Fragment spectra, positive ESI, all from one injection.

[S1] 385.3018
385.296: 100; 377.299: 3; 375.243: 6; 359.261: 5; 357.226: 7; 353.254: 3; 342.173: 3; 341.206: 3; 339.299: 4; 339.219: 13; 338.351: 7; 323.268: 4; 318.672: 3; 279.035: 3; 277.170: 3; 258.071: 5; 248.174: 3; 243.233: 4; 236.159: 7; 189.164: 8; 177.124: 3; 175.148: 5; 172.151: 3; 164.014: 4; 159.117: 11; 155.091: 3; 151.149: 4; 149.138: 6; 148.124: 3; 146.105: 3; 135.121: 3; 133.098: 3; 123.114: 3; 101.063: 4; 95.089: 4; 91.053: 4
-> Neutral losses: CH2O2 to 339.299. Small ions: 159.117 C12H15+, 151.149 C11H19+, 133.098 C5H13N2O2+. Observed at 516 s.

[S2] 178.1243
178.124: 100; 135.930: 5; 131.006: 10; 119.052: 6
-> The ion is C11H16NO+. This scan alone may not settle the call. Observed at 526 s.

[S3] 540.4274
540.427: 100 <C31H58NO6+ (precursor)>; 538.880: 3; 538.387: 4; 537.331: 1; 537.239: 4; 530.346: 2; 523.390: 2; 383.211: 1; 366.337: 6 <C23H44NO2+>; 342.330: 2; 341.327: 12; 340.322: 66 <C21H42NO2+>; 300.291: 2; 284.270: 4; 283.265: 17 <C18H35O2+>; 199.026: 1; 185.079: 2; 184.084: 1; 173.098: 2; 124.119: 3; 123.118: 15 <C9H15+>; 104.129: 1
-> Ion C31H58NO6+, likely [M+H]+ of C31H57NO6; structure open. Likely class: Fatty Acyls. Estimated probability 0.78. Observed at 526 s.
Structure candidates for C31H57NO6 [M+H]+, most likely first: CCCCCCCCCCCCCCCC(=O)OCCN1C(C)(C)CC(OC(=O)CCC(=O)O)CC1(C)C (in silico): 23% | other: 77%

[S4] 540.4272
540.427: 100 <C31H58NO6+ (precursor)>; 538.820: 2; 538.334: 5; 538.260: 2; 537.250: 9; 537.112: 2; 530.350: 3; 490.260: 2; 479.254: 2; 473.307: 2; 445.182: 2; 404.801: 2; 379.249: 2; 368.134: 3; 367.345: 3; 366.341: 5; 366.309: 2; 342.330: 2; 341.325: 13; 340.322: 80 <C21H42NO2+>; 340.261: 2; 321.132: 3; 313.274: 2; 300.281: 4; 290.683: 2; 284.271: 5; 283.265: 25 <C18H35O2+>; 277.230: 2; 241.144: 2; 188.104: 2; 184.076: 4 <C12H10NO+>; 176.034: 2; 137.138: 2; 128.115: 2; 123.118: 25 <C9H15+>; 102.091: 5
-> Ion C31H58NO6+, likely [M+H]+ of C31H57NO6; structure open. Likely class: Fatty Acyls. Estimated probability 0.78. Observed at 524 s.
Structure candidates for C31H57NO6 [M+H]+, most likely first: CCCCCCCCCCCCCCCC(=O)OCCN1C(C)(C)CC(OC(=O)CCC(=O)O)CC1(C)C (in silico): 23% | other: 77%

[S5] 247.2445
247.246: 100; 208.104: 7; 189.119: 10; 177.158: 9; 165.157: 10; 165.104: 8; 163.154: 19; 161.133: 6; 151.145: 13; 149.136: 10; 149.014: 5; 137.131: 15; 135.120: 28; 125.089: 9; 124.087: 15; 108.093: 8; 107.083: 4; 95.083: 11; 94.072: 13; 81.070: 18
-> Small ions: 161.133 C12H17+, 81.070 C6H9+. Observed at 514 s.

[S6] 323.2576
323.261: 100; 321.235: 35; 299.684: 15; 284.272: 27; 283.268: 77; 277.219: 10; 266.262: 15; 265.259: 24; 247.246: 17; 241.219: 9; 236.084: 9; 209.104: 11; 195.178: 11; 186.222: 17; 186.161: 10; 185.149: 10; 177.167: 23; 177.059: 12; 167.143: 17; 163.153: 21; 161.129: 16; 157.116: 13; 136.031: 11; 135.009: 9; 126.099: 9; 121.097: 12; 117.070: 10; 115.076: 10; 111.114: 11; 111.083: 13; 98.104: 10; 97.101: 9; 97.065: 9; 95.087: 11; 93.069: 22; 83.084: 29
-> Tentative composition C20H35O3+. This scan alone may not settle the call. Much of the strong signal is not assigned to this ion. Observed at 523 s.

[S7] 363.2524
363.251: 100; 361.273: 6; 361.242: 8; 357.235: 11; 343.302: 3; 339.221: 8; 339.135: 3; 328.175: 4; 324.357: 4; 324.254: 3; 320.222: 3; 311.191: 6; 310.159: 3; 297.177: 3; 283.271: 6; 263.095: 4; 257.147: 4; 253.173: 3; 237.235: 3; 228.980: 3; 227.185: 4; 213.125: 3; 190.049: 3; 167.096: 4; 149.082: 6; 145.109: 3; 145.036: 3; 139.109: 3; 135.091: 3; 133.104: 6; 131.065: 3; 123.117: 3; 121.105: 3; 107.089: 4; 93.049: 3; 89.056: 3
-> Tentative composition C20H36NaO4+. This scan alone may not settle the call. Observed at 515 s.

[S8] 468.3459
468.346: 100 <C23H51NO6P+ (precursor)>; 466.331: 27; 465.328: 1; 452.342: 1; 451.341: 7; 450.336: 20 <C23H49NO5P+ (H2O lost)>; 448.320: 1; 426.306: 7; 425.305: 38 <C21H46O6P+ (C2H5N lost)>; 423.288: 1; 407.291: 1; 403.190: 1; 357.231: 2; 327.328: 3 <C21H43O2+>; 316.233: 1; 312.330: 3; 295.318: 2; 294.318: 8 <C20H40N+>; 283.169: 1; 229.049: 1; 198.049: 1; 180.040: 1; 173.022: 2 <C3H10O6P+>; 166.087: 1; 155.012: 3 <C3H8O5P+>; 142.026: 2; 98.985: 5 <H4O4P+>; 75.044: 5 <C3H7O2+>
-> Likely the lipid LPE O-18:0 (C23H50NO6P, [M+H]+). Estimated probability 0.74. Observed at 518 s.

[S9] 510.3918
510.393: 100 <C26H57NO6P+ (precursor)>; 508.378: 4; 507.388: 1; 507.333: 1; 379.270: 1; 339.287: 1; 327.210: 1; 306.214: 1; 185.079: 1; 184.075: 22 <C5H15NO4P+>; 125.000: 10 <C2H6O4P+>; 117.072: 1; 105.109: 1; 104.107: 38 <C5H14NO+>; 86.096: 3
-> Likely the lipid LPC O-18:0 (C26H56NO6P, [M+H]+). Estimated probability 0.76. Observed at 523 s.

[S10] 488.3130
488.311: 100 <C23H48NNaO6P+ (precursor)>; 486.401: 3; 486.317: 6; 485.384: 2; 485.321: 6; 484.326: 3; 479.229: 3; 470.779: 2; 468.188: 2; 450.774: 4; 450.354: 2; 447.287: 9 <C21H45NaO6P+ (C2H3N lost)>; 446.274: 12; 445.790: 3; 445.270: 41 <C21H43NaO6P+ (C2H5N lost)>; 444.319: 5; 429.271: 2; 427.257: 8; 419.177: 2; 410.267: 3; 371.212: 2; 359.336: 2; 321.219: 2; 312.329: 4 <C20H42NO+>; 275.208: 3; 228.988: 2; 228.163: 3; 212.956: 2; 204.113: 3; 188.078: 2; 178.006: 2; 176.992: 8; 145.996: 3; 120.968: 3; 119.088: 3; 105.075: 3
-> Likely the lipid LPE O-18:1 (C23H48NO6P, [M+Na]+). Estimated probability 0.74. Observed at 521 s.

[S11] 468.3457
468.345: 100 <C23H51NO6P+ (precursor)>; 466.328: 10; 465.791: 1; 450.337: 15 <C23H49NO5P+ (H2O lost)>; 449.358: 2; 446.419: 2; 432.286: 1; 431.345: 2; 426.305: 7; 425.303: 32 <C21H46O6P+ (C2H5N lost)>; 411.202: 1; 407.294: 3 <C21H44O5P+ (C2H7NO lost)>; 403.178: 1; 394.681: 1; 357.233: 2; 329.246: 2; 328.330: 2; 327.327: 3 <C21H43O2+>; 327.256: 1; 303.178: 1; 295.324: 1; 294.315: 4; 283.178: 7; 259.136: 2; 251.171: 1; 229.050: 2; 173.022: 4 <C3H10O6P+>; 155.012: 5 <C3H8O5P+>; 154.947: 2; 142.027: 4 <C2H9NO4P+>; 113.131: 2; 98.983: 7; 89.059: 1; 85.103: 2; 81.068: 1; 75.042: 3
-> Likely the lipid LPE O-18:0 (C23H50NO6P, [M+H]+). This scan alone may not settle the call. Estimated probability 0.72. Observed at 517 s.

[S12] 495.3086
493.366: 7; 493.290: 4; 492.280: 8; 491.241: 5; 481.289: 5; 463.343: 5; 453.841: 5; 450.883: 6; 405.228: 4; 383.179: 4; 380.786: 8; 372.246: 4; 359.209: 5; 342.753: 4; 327.295: 7; 327.204: 8; 323.298: 6; 305.288: 10; 285.189: 4; 277.213: 4; 257.230: 5; 247.055: 10; 231.178: 4; 229.048: 47 <C6H14O7P+>; 198.207: 6; 181.125: 5; 173.025: 40; 167.068: 6; 155.010: 100 <C3H8O5P+>; 154.069: 5; 141.166: 5; 125.136: 6; 123.123: 4; 98.985: 24 <H4O4P+>; 83.088: 4; 81.070: 7 <C6H9+>
-> A weak lead: LPG O-18:2, C24H47O8P, [M+H]+. Estimated probability 0.69. Observed at 516 s.

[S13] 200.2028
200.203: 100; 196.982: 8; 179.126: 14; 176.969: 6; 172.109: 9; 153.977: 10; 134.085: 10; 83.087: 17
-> Tentative composition C12H26NO+. This scan alone may not settle the call. Observed at 522 s.

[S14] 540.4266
540.425: 100 <C31H58NO6+ (precursor)>; 538.871: 4; 538.770: 1; 538.387: 6; 538.313: 6; 530.839: 2; 530.351: 2; 529.383: 1; 523.384: 2; 521.394: 2; 519.394: 1; 507.306: 2; 504.278: 2; 481.213: 2; 436.774: 1; 399.263: 1; 382.338: 1; 366.334: 6; 355.318: 2; 353.306: 2 <C22H41O3+>; 342.329: 3; 341.326: 14; 340.322: 49 <C21H42NO2+>; 322.140: 1; 313.276: 5 <C19H37O3+>; 300.289: 3; 284.268: 6; 283.264: 25 <C18H35O2+>; 279.218: 2; 270.861: 1; 215.143: 2; 184.073: 5 <C9H12O4+•>; 154.062: 1; 131.069: 3; 123.117: 15 <C9H15+>; 81.068: 2
-> Ion C31H58NO6+, likely [M+H]+ of C31H57NO6; structure open. Likely class: Fatty Acyls. Estimated probability 0.77. Observed at 527 s.
Structure candidates for C31H57NO6 [M+H]+, most likely first: CCCCCCCCCCCCCCCC(=O)OCCN1C(C)(C)CC(OC(=O)CCC(=O)O)CC1(C)C (in silico): 23% | other: 77%

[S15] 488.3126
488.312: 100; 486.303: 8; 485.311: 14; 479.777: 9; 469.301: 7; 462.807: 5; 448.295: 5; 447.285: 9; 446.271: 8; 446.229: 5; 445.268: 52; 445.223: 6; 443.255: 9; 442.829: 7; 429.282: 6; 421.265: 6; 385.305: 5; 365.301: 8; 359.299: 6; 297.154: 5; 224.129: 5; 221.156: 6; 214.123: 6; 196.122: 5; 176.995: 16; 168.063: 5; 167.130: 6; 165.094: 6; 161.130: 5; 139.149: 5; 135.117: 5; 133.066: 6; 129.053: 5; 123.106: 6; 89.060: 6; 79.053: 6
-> Tentative composition C23H48NNaO6P+. Observed at 523 s.

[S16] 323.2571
323.259: 100 <C18H36NaO3+ (precursor)>; 321.329: 4; 321.246: 4; 284.267: 8; 283.265: 73 <C18H35O2+ (HNaO lost)>; 277.217: 3; 275.240: 4; 266.261: 6; 265.255: 26 <C18H33O+ (H3NaO2 lost)>; 265.216: 4 <C15H30NaO2+ (C3H6O lost)>; 264.093: 4; 247.246: 10; 231.214: 4; 195.181: 6; 191.185: 7; 191.146: 5; 189.165: 4; 165.126: 4 <C9H18NaO+>; 162.134: 3; 151.114: 5; 149.135: 11; 143.107: 5 <C8H15O2+>; 141.163: 4; 139.110: 6 <C7H16NaO+>; 135.117: 13 <C10H15+>; 129.090: 4; 125.095: 5; 121.100: 6; 111.079: 5 <C5H12NaO+>; 107.085: 4 <C8H11+>; 104.108: 6; 99.083: 7; 97.101: 14 <C7H13+>; 95.086: 9 <C7H11+>; 83.083: 8; 81.070: 7 <C6H9+>
-> Tentative composition C18H36NaO3+. Estimated probability 0.85. Observed at 518 s.

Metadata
Organism: Mus musculus
Instrument: maXis
Study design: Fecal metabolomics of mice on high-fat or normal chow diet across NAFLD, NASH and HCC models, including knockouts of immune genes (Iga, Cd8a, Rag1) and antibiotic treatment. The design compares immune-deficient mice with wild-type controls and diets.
Time: 11 months
Genotype: Rag1 knockout
Extract: ethanol-water (9:1)
Health: NASH, obese, no b or t cells
Material: feces
Antibiotics: none
Method: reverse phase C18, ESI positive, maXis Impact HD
Strain: C57Bl/6
Treatment: high-fat diet
Study: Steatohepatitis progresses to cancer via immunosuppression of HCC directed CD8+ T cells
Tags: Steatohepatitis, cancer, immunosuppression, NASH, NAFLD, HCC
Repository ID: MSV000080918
